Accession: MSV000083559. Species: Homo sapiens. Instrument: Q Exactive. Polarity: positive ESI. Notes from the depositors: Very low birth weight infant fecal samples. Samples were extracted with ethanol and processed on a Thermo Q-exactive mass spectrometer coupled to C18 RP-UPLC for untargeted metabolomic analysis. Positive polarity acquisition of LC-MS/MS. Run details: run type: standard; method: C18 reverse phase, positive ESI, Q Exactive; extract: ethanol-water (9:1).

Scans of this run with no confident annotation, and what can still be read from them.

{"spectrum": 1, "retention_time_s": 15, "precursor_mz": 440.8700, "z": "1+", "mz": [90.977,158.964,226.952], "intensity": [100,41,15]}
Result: Reads as inorganic or metal-containing ion.

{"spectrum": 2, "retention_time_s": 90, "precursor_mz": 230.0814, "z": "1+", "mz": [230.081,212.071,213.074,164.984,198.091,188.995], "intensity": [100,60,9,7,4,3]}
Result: Ion C13H12NO3+, likely [M+H]+ of C13H11NO3; structure open.
Annotated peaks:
  230.081 = C13H12NO3+ (precursor)
  212.071 = C13H10NO2+ loss of H2O

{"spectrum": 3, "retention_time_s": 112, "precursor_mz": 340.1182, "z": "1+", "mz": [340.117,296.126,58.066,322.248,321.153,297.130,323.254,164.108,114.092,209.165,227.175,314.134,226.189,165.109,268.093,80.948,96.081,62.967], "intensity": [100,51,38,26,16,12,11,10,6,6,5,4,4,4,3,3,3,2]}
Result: Small ions: 96.081 C6H10N+, 58.066 C3H8N+.

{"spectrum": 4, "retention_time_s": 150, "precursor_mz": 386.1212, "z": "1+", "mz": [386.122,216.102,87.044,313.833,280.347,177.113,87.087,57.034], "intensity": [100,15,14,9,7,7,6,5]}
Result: Ion formula probably C18H21NNaO7+. Another ion of the same compound would help confirm this.
Annotated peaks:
  386.122 = C18H21NNaO7+ (precursor)
  216.102 = C13H14NO2+ loss of C5H7NaO5
  177.113 = C8H17O4+
  87.044 = C4H7O2+
  57.034 = C3H5O+

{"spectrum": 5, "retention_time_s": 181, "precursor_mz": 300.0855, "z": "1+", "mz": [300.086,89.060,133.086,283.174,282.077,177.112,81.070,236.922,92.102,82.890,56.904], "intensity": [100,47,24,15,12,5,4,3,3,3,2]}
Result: Ion formula probably C16H14NO5+. The call may need more than this one scan.

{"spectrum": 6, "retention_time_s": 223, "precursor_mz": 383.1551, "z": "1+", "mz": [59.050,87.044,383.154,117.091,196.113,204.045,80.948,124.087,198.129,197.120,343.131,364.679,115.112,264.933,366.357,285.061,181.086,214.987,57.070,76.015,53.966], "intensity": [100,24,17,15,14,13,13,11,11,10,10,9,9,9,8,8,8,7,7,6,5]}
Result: Losses from the precursor: C12H20O10 to 59.050. Small ions: 87.044 C4H7O2+, 59.050 C3H7O+, 57.070 C4H9+.

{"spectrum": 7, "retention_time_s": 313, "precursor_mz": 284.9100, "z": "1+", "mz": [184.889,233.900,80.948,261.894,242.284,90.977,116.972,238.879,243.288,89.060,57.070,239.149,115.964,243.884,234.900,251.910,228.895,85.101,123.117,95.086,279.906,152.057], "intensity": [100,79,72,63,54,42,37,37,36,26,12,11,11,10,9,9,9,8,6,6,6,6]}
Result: Reads as inorganic or metal-containing ion.

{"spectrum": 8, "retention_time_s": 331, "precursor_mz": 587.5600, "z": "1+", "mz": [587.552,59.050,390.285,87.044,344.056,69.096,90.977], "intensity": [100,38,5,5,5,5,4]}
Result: Ranked ion formulas (unconfirmed): C36H75O5+ (score 0.26, explains 49%). Small ions: 87.044 C4H7O2+, 59.050 C3H7O+.

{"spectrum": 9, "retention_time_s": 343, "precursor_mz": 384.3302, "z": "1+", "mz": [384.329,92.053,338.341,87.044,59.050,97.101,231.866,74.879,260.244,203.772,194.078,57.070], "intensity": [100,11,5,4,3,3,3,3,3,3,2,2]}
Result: Small ions: 97.101 C7H13+, 87.044 C4H7O2+, 59.050 C3H7O+, 57.070 C4H9+.

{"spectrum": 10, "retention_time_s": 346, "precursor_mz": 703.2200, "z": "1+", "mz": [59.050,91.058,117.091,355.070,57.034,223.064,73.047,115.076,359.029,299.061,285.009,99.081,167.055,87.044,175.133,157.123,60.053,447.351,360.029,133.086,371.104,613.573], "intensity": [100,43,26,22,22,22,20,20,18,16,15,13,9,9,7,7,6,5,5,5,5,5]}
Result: Small ions: 87.044 C4H7O2+, 59.050 C3H7O+, 57.034 C3H5O+.

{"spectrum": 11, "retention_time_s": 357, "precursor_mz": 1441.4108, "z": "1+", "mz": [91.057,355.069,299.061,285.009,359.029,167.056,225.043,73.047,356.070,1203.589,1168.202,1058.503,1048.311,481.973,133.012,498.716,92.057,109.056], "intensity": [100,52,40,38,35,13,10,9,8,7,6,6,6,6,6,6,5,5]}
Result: Reads as siloxane background ion.

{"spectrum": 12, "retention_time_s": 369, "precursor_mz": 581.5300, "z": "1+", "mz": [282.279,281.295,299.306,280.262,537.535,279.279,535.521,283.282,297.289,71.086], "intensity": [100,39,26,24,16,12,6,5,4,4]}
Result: Ranked ion formulas (unconfirmed): C35H69N2O4+ (score 0.37, explains 70%).

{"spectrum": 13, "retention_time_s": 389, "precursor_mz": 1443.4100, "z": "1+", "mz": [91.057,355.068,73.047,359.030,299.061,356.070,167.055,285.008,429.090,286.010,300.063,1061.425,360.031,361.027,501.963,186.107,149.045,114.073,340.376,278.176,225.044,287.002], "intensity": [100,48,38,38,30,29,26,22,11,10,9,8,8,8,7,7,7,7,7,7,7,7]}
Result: Reads as siloxane background ion.

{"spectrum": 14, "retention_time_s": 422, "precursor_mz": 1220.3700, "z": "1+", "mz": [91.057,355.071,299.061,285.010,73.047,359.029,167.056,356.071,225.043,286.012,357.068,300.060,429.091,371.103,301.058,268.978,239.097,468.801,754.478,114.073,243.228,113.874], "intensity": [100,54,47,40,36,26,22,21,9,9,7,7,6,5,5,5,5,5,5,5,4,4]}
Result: Reads as siloxane background ion.

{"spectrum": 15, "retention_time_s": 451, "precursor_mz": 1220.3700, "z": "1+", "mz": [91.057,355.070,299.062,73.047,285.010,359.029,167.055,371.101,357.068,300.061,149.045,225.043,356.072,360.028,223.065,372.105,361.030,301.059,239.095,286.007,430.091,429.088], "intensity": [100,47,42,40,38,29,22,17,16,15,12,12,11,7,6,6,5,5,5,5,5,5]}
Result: Reads as siloxane background ion.
